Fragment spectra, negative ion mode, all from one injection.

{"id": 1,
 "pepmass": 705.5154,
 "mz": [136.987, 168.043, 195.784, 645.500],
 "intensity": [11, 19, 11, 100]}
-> Ion formula C37H74N2O8P-; adduct and structure open. This scan alone may not settle the call. Observed at 4.7 min. Collision energy 35.

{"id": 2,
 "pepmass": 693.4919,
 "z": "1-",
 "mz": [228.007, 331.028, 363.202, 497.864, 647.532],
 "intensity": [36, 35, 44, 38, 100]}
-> Best ion formula, uncertain: C38H68F3O7-. Another ion of the same compound would help confirm this. Much of the strong signal is not assigned to this ion. Observed at 4.7 min. Collision energy 35.

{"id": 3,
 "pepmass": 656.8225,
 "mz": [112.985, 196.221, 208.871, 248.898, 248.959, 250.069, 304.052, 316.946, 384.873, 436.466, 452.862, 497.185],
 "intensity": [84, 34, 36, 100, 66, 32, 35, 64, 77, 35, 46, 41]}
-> Reads as inorganic or metal-containing ion. Estimated probability 0.65. The spectrum may be mixed. Observed at 4.6 min. Collision energy 35.

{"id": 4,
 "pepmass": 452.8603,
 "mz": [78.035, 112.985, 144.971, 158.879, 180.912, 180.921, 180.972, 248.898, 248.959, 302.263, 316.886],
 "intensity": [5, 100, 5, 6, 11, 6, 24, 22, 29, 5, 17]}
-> Reads as inorganic or metal-containing ion. Estimated probability 0.80. The spectrum may be mixed. Observed at 4.7 min. Collision energy 35.

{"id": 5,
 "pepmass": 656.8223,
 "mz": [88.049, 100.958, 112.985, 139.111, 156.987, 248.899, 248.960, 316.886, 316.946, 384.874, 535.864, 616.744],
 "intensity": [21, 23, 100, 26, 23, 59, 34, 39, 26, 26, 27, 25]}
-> Reads as inorganic or metal-containing ion. Estimated probability 0.65. The spectrum may be mixed. Observed at 4.7 min. Collision energy 35.

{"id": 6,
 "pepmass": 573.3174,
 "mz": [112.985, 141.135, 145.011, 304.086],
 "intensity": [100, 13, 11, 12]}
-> Best ion formula, uncertain: C34H46NaO6-. Another ion of the same compound would help confirm this. Estimated probability 0.82. Observed at 4.6 min. Collision energy 35.

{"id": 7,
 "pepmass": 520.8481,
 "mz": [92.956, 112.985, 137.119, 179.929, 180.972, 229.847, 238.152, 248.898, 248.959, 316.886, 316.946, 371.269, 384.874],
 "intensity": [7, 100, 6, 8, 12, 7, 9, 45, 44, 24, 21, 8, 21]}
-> Reads as inorganic or metal-containing ion. Estimated probability 0.80. The spectrum may be mixed. Observed at 4.6 min. Collision energy 35.

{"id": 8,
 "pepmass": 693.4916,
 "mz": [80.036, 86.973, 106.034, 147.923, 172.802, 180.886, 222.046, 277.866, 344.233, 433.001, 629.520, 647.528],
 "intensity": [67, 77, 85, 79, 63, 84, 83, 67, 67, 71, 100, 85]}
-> Best ion formula, uncertain: C38H68F3O7-. Another ion of the same compound would help confirm this. Much of the strong signal is not assigned to this ion. Observed at 4.6 min. Collision energy 35.

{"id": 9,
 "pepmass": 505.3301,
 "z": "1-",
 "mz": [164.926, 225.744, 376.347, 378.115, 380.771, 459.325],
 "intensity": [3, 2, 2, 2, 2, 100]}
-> Precursor loses CH2O2 to 459.325. Ion formula C33H45O4-; adduct and structure open. This scan alone may not settle the call. Estimated probability 0.94. Observed at 4.7 min. Collision energy 35.

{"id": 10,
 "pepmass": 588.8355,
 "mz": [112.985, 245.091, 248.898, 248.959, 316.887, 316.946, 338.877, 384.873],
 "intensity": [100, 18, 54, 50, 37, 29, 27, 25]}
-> Reads as inorganic or metal-containing ion. Estimated probability 0.80. The spectrum may be mixed. Observed at 4.7 min. Collision energy 35.

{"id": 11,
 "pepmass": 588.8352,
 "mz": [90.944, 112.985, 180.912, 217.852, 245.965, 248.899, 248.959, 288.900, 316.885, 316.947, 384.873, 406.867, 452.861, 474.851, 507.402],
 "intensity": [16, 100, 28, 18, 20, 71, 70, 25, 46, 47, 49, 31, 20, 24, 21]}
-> Reads as inorganic or metal-containing ion. Estimated probability 0.80. The spectrum may be mixed. Observed at 4.7 min. Collision energy 35.

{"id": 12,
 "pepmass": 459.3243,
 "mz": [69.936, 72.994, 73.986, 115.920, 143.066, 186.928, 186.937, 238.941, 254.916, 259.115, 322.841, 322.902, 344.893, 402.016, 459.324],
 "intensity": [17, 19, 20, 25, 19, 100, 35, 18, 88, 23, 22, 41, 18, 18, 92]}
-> Ion formula C32H43O2-; adduct and structure open. Another ion of the same compound would help confirm this. Much of the strong signal is not assigned to this ion. The spectrum may be mixed. Observed at 4.6 min. Collision energy 35.

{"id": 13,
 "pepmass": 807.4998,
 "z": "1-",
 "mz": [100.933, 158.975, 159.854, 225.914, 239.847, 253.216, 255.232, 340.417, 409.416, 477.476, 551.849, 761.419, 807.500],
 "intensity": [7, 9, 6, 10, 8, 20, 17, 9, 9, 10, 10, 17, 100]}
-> Ion formula C41H76O13P-; adduct and structure open. This scan alone may not settle the call. Observed at 4.7 min. Collision energy 35.

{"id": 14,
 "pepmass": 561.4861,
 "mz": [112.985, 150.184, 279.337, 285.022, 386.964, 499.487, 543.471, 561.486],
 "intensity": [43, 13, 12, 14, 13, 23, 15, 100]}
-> Precursor loses H2O to 543.471. Best ion formula, uncertain: C36H65O4-. Another ion of the same compound would help confirm this. Observed at 4.6 min. Collision energy 35.

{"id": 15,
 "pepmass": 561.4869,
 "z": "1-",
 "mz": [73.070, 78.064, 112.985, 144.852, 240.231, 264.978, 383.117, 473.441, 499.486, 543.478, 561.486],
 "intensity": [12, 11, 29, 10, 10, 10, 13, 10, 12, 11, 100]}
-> Precursor loses H2O to 543.478. Best ion formula, uncertain: C36H65O4-. Another ion of the same compound would help confirm this. The spectrum may be mixed. Observed at 4.7 min. Collision energy 35.

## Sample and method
Species: Homo sapiens
MS platform: Obitrap ID-X Tribrid
Material: tibial bone
Time: 2-10 days (fresh, pre-placement)
Clinical group: deceased body donor
Decomposition stage: Fresh
Method: HILIC, negative ESI, metabolomics
Title: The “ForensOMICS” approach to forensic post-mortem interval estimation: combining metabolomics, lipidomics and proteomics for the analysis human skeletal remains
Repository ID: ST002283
